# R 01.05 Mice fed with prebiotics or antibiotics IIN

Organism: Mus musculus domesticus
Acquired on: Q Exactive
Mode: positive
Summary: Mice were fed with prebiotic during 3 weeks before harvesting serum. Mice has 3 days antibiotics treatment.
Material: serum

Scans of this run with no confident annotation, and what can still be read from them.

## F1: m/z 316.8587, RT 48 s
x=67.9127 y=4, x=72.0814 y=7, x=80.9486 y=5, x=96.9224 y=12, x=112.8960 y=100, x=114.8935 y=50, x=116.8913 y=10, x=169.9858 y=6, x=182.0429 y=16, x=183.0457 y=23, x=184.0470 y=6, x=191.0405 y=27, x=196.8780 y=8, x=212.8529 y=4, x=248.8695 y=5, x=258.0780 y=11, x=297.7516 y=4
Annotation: Likely salt cluster ion: C3H3O6ClNa3K2+. Confidence 0.89.

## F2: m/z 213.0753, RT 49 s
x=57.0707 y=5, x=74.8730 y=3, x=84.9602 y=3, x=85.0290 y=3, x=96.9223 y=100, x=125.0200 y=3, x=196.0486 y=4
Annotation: Tentative composition C6H14KN4O2+. This ion alone may not settle the call. Much of the strong signal is not assigned to this ion.

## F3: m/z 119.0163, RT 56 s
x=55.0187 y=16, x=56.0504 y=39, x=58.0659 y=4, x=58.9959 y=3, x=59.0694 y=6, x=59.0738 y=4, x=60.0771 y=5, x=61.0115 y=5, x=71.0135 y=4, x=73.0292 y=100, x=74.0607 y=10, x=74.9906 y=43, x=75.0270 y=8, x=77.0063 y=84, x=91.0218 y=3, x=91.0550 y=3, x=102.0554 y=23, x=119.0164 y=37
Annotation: Losses from the precursor: C2H2O to 77.0063. Small ions: 73.0292 C3H5O2+, 55.0187 C3H3O+. Formula: undetermined. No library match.

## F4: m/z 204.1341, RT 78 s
x=60.0816 y=23 C3H10N+ loss of C5H8N2O3, x=85.0290 y=100 C4H5O2+ loss of C4H13N3O, x=145.0495 y=9
Annotation: Tentative composition C8H18N3O3+. Confidence 0.58.

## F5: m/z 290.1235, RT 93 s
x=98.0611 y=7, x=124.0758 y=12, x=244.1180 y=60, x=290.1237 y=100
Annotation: Composition C12H20NO7+; not identified further.

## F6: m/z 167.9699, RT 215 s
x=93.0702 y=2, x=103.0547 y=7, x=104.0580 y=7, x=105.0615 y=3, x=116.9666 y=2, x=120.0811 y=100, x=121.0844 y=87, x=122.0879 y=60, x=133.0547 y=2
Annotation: Formula: undetermined. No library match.

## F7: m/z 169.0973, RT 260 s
x=55.9351 y=11, x=67.0550 y=12 C5H7+ loss of C3H6N2O2, x=70.0659 y=100 C4H8N+ loss of C4H5NO2, x=72.0451 y=12 C3H6NO+ loss of C5H7NO, x=81.0706 y=19 C6H9+ loss of C2H4N2O2, x=92.0500 y=5 C6H6N+ loss of C2H7NO2, x=93.0577 y=6, x=94.0292 y=13 C5H4NO+ loss of C3H9NO, x=95.0131 y=8 C5H3O2+ loss of C3H10N2, x=95.0496 y=6 C6H7O+ loss of C2H6N2O, x=95.0860 y=12 C7H11+ loss of CH2N2O2, x=98.0605 y=18 C5H8NO+ loss of C3H5NO, x=103.9444 y=5, x=109.0650 y=7 C7H9O+ loss of CH4N2O, x=123.0806 y=10, x=125.0592 y=6, x=128.0193 y=14, x=128.9509 y=18, x=141.1018 y=7, x=146.9614 y=15, x=151.0756 y=8, x=169.0972 y=82 C8H13N2O2+ (precursor)
Annotation: Likely formula C8H12N2O2 ([M+H]+, ion C8H13N2O2+). Confidence 0.73.
Structure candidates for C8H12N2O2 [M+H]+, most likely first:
- Cyclo(-Ala-Pro), CC1N=C(O)C2CCCN2C1=O 0.48
- not listed 0.52

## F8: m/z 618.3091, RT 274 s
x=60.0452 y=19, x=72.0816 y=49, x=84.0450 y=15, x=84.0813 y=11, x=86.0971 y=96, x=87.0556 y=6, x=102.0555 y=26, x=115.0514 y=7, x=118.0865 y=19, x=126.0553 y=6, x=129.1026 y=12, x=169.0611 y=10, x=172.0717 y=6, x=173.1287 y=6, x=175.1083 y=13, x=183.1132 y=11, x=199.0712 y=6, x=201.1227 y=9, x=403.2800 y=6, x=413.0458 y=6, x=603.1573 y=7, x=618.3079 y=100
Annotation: Small ions: 169.0611 C7H9N2O3+, 129.1026 C6H13N2O+, 126.0553 C6H8NO2+, 118.0865 C5H12NO2+, 102.0555 C4H8NO2+, 87.0556 C3H7N2O+, 86.0971 C5H12N+, 84.0813 C5H10N+, 84.0450 C4H6NO+, 72.0816 C4H10N+, 60.0452 C2H6NO+. Possible markers: 86.0971 (leucine or isoleucine immonium), 84.0450 (glutamate or glutamine fragment). Formula: undetermined. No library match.
